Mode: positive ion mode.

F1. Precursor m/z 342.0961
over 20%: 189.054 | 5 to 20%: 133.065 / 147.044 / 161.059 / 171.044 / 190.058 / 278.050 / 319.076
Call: Ion formula C18H16NO6+; adduct and structure open. A better scan would help confirm this. Elutes at 4.0 min.
Peak assignments: m/z 133.065 C9H9O+ | m/z 147.044 C9H7O2+ | m/z 161.059 C10H9O2+ | m/z 171.044 C11H7O2+ | m/z 189.054 C11H9O3+

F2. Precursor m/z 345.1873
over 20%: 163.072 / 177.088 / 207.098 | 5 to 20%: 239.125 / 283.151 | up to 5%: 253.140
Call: Best ion formula, uncertain: C13H25N6O5+. This ion alone may not settle the call. Elutes at 4.0 min.
Peak assignments: m/z 163.072 C6H7N6+ | m/z 177.088 C7H9N6+ | m/z 239.125 C9H15N6O2+ | m/z 253.140 C10H17N6O2+ loss of C3H8O3 | m/z 283.151 C11H19N6O3+ loss of C2H6O2

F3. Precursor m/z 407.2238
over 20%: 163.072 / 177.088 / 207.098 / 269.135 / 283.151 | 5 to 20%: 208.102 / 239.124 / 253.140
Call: Likely formula C15H30N6O7 ([M+H]+, ion C15H31N6O7+). Elutes at 4.0 min.
Peak assignments: m/z 163.072 C6H7N6+ | m/z 177.088 C7H9N6+ | m/z 207.098 C8H11N6O+
Chance of each structure for C15H30N6O7 [M+H]+: 49% COCOCN(COC)c1nc(N(CO)COC)nc(N(COC)COC)n1 | 51% other

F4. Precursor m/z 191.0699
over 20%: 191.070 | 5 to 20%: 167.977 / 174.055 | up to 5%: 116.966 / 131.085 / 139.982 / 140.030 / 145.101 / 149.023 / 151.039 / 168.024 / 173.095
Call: Best ion formula, uncertain: C11H11O3+. A better scan would help confirm this. Elutes at 4.0 min.

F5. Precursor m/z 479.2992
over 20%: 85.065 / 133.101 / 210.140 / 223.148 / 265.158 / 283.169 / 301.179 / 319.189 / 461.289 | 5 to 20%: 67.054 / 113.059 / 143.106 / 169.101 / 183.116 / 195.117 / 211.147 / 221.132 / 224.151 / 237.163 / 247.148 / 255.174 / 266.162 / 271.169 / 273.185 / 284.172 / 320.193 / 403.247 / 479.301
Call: Likely formula C27H42O7 ([M+H]+, ion C27H43O7+). Likely class: Steroids and steroid derivatives. Elutes at 4.0 min.
Peak assignments: m/z 67.054 C5H7+ | m/z 85.065 C5H9O+ | m/z 113.059 C6H9O2+ | m/z 133.101 C10H13+ | m/z 143.106 C8H15O2+ | m/z 169.101 C13H13+ | m/z 183.116 C14H15+ | m/z 195.117 C15H15+ | m/z 210.140 C16H18+• | m/z 211.147 C16H19+ | m/z 221.132 C17H17+ | m/z 223.148 C17H19+ | m/z 237.163 C18H21+ | m/z 247.148 C19H19+ | m/z 255.174 C18H23O+ | m/z 271.169 C18H23O2+ | m/z 273.185 C18H25O2+ | m/z 301.179 C19H25O3+ | m/z 319.189 C19H27O4+ | m/z 403.247 C24H35O5+ loss of C3H8O2 | m/z 461.289 C27H41O6+ loss of H2O | m/z 479.301 C27H43O7+ (precursor)

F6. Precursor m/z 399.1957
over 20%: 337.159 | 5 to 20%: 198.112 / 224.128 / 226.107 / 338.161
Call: Likely COCN(CO)c1nc(N(COC)COC)nc(N(COC)COC)n1 (C14H28N6O6, [M+Na]+). Likely class: Organonitrogen compounds. This ion alone may not settle the call. Elutes at 4.1 min.
Peak assignments: m/z 198.112 C10H16NO3+ | m/z 226.107 C11H16NO4+ | m/z 337.159 C12H22N6NaO4+ loss of C2H6O2

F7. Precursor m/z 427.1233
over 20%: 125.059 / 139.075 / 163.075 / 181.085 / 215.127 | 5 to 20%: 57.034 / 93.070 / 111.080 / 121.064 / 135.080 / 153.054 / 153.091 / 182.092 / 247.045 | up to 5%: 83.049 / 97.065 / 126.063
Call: Best ion formula, uncertain: C20H27O6S2+. This ion alone may not settle the call. Elutes at 4.1 min.
Peak assignments: m/z 57.034 C3H5O+ | m/z 83.049 C5H7O+ | m/z 93.070 C7H9+ | m/z 97.065 C6H9O+ | m/z 111.080 C7H11O+ | m/z 121.064 C8H9O+ | m/z 125.059 C7H9O2+ | m/z 135.080 C9H11O+ | m/z 139.075 C8H11O2+ | m/z 153.054 C8H9O3+ | m/z 153.091 C9H13O2+ | m/z 163.075 C10H11O2+ | m/z 181.085 C10H13O3+ | m/z 215.127 C11H19O4+ | m/z 247.045 C10H15O3S2+

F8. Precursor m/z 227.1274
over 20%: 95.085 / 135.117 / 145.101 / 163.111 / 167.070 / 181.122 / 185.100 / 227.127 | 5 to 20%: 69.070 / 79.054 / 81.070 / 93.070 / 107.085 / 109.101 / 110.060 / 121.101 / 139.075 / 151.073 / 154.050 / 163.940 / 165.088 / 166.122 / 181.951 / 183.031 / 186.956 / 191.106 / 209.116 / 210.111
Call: Likely formula C12H18O4 ([M+H]+, ion C12H19O4+). Elutes at 4.1 min.
Peak assignments: m/z 69.070 C5H9+ | m/z 79.054 C6H7+ | m/z 81.070 C6H9+ | m/z 93.070 C7H9+ | m/z 95.085 C7H11+ | m/z 107.085 C8H11+ | m/z 109.101 C8H13+ | m/z 121.101 C9H13+ | m/z 135.117 C10H15+ loss of C2H4O4 | m/z 139.075 C8H11O2+ loss of C4H8O2 | m/z 145.101 C11H13+ loss of CH6O4 | m/z 163.111 C11H15O+ loss of CH2O2 + H2O | m/z 167.070 C9H11O3+ loss of C3H8O | m/z 181.122 C11H17O2+ loss of CH2O2 | m/z 191.106 C12H15O2+ loss of 2 H2O | m/z 209.116 C12H17O3+ loss of H2O | m/z 227.127 C12H19O4+ (precursor)

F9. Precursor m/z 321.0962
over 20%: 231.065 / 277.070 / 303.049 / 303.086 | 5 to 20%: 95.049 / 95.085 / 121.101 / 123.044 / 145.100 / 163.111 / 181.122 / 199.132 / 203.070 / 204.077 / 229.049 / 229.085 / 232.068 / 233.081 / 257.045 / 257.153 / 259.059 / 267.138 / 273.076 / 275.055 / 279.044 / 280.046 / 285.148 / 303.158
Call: Likely formula C16H16O7 ([M+H]+, ion C16H17O7+). Elutes at 4.1 min.
Peak assignments: m/z 95.049 C6H7O+ | m/z 95.085 C7H11+ | m/z 121.101 C9H13+ | m/z 123.044 C7H7O2+ | m/z 145.100 C11H13+ | m/z 203.070 C12H11O3+ | m/z 229.049 C13H9O4+ loss of C3H8O3 | m/z 229.085 C14H13O3+ loss of C2H4O4 | m/z 231.065 C13H11O4+ loss of C3H6O3 | m/z 233.081 C13H13O4+ loss of C3H4O3 | m/z 259.059 C14H11O5+ loss of C2H6O2 | m/z 275.055 C14H11O6+ loss of C2H6O | m/z 277.070 C14H13O6+ loss of C2H4O | m/z 303.086 C16H15O6+ loss of H2O

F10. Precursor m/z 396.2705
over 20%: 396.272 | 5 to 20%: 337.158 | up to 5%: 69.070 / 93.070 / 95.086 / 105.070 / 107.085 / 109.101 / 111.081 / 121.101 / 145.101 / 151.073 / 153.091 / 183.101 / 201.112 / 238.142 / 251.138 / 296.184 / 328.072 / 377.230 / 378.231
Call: Best ion formula, uncertain: C20H39NNaO5+. This ion alone may not settle the call. Elutes at 4.1 min.

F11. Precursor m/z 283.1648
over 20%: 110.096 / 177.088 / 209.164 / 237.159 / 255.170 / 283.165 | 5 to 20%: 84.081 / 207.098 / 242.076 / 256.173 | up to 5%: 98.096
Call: Likely formula C14H22N2O4 ([M+H]+, ion C14H23N2O4+). Elutes at 4.1 min.
Peak assignments: m/z 84.081 C5H10N+ | m/z 98.096 C6H12N+ | m/z 110.096 C7H12N+ | m/z 209.164 C12H21N2O+ loss of C2H2O3 | m/z 237.159 C13H21N2O2+ loss of CH2O2 | m/z 255.170 C13H23N2O3+ loss of CO | m/z 283.165 C14H23N2O4+ (precursor)

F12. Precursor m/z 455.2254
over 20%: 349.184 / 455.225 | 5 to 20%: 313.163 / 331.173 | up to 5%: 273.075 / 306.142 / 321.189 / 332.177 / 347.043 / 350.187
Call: Tentatively CC(C)CC1NC(=O)C(C)N(C)C(=O)CNC(=O)C(C(O)c2ccccc2)N(C)C1=O or a related isomer (C22H32N4O5, [M+Na]+). Elutes at 4.2 min.
Peak assignments: m/z 273.075 C15H13O5+ | m/z 306.142 C13H21N3NaO4+ | m/z 313.163 C15H22N4NaO2+ | m/z 321.189 C14H26N4NaO3+ | m/z 331.173 C15H24N4NaO3+ | m/z 349.184 C15H26N4NaO4+ | m/z 455.225 C22H32N4NaO5+ (precursor)
Chance of each structure for C22H32N4O5 [M+Na]+: 51% CC(C)CC1NC(=O)C(C)N(C)C(=O)CNC(=O)C(C(O)c2ccccc2)N(C)C1=O | 49% other

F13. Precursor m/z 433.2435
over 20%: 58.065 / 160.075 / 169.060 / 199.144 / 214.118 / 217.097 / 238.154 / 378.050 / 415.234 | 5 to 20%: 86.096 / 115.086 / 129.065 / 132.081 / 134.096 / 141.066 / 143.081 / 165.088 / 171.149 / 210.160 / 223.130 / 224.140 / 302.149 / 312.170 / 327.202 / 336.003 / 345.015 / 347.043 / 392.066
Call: Tentatively CC(C)CC1NC(=O)C(C)N(C)C(=O)CNC(=O)C(C(O)c2ccccc2)N(C)C1=O or a related isomer (C22H32N4O5, [M+H]+). Elutes at 4.2 min.
Peak assignments: m/z 58.065 C3H8N+ | m/z 86.096 C5H12N+ | m/z 115.086 C5H11N2O+ | m/z 129.065 C5H9N2O2+ | m/z 132.081 C9H10N+ | m/z 134.096 C9H12N+ | m/z 141.066 C6H9N2O2+ | m/z 143.081 C6H11N2O2+ | m/z 160.075 C10H10NO+ | m/z 169.060 C7H9N2O3+ | m/z 171.149 C9H19N2O+ | m/z 199.144 C10H19N2O2+ | m/z 210.160 C11H20N3O+ | m/z 214.118 C9H16N3O3+ | m/z 217.097 C12H13N2O2+ | m/z 224.140 C11H18N3O2+ | m/z 238.154 C12H20N3O2+ | m/z 302.149 C16H20N3O3+ | m/z 312.170 C18H22N3O2+ | m/z 327.202 C15H27N4O4+ | m/z 415.234 C22H31N4O4+ loss of H2O
Chance of each structure for C22H32N4O5 [M+H]+: 64% CC(C)CC1NC(=O)C(C)N(C)C(=O)CNC(=O)C(C(O)c2ccccc2)N(C)C1=O | 36% other

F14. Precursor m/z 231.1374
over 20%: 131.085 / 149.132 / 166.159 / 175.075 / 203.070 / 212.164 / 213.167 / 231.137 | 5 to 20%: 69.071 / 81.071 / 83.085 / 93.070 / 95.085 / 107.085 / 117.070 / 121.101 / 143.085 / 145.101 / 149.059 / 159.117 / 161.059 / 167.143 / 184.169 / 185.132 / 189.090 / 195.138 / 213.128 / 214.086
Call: Ion formula C15H19O2+; adduct and structure open. Elutes at 4.2 min.
Peak assignments: m/z 69.071 C5H9+ | m/z 81.071 C6H9+ | m/z 83.085 C6H11+ | m/z 93.070 C7H9+ | m/z 95.085 C7H11+ | m/z 107.085 C8H11+ | m/z 117.070 C9H9+ | m/z 121.101 C9H13+ | m/z 131.085 C10H11+ | m/z 143.085 C11H11+ loss of C4H8O2 | m/z 145.101 C11H13+ loss of C4H6O2 | m/z 149.059 C9H9O2+ loss of C6H10 | m/z 149.132 C11H17+ loss of C4H2O2 | m/z 159.117 C12H15+ loss of C3H4O2 | m/z 161.059 C10H9O2+ loss of C5H10 | m/z 175.075 C11H11O2+ loss of C4H8 | m/z 185.132 C14H17+ loss of CH2O2 | m/z 189.090 C12H13O2+ loss of C3H6 | m/z 213.128 C15H17O+ loss of H2O | m/z 231.137 C15H19O2+ (precursor)

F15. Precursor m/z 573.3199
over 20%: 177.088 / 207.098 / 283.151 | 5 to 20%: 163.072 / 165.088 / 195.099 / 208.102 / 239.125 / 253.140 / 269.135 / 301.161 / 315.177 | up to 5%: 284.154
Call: Best ion formula, uncertain: C36H45O6+. This ion alone may not settle the call. Much of the strong signal is not assigned to this ion. Elutes at 4.2 min.

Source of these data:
Organism: Alternaria
Acquired on: Q Exactive
Method: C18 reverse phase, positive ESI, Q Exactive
Extract: ethyl acetate
Material: fungal culture extract
Time: 3 weeks
Project: Chemical and Genetic Fungal Diversity
